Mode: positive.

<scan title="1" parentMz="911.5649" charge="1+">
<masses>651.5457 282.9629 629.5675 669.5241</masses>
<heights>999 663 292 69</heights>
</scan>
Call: Ion C47H85NaO13P+, likely [M+Na]+ of C47H85O13P; structure open. This scan alone may not settle the call. Confidence 0.75. Elutes at 18.0 min.
Peak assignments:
- 282.9629 C8H5NaO8P+
- 651.5457 C38H77NaO4P+

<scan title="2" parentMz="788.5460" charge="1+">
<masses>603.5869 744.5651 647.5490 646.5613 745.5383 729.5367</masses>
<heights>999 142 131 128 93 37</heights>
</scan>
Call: Best ion formula, uncertain: C42H79NO10P+. Confidence 0.72. Elutes at 18.1 min.
Peak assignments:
- 646.5613 C37H76NO7+ (loss of C5H3O3P)
- 745.5383 C41H78O9P+ (loss of HNCO)

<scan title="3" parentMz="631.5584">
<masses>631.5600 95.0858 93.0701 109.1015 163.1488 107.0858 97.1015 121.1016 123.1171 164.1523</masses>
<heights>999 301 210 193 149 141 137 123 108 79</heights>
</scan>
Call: Fragments with one fitting formula: 163.1488 C12H19+, 123.1171 C9H15+, 121.1016 C9H13+, 109.1015 C8H13+, 107.0858 C8H11+, 97.1015 C7H13+, 95.0858 C7H11+, 93.0701 C7H9+. Formula candidates: C43H71N2O+, score 0.11. Elutes at 18.1 min.

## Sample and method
Organism: Homo sapiens
MS platform: LTQ Orbitrap Velos
This injection: treatment: viral protein NSP10 plasmid; material: cells; strain: HEK293T; time: 48 h
Study: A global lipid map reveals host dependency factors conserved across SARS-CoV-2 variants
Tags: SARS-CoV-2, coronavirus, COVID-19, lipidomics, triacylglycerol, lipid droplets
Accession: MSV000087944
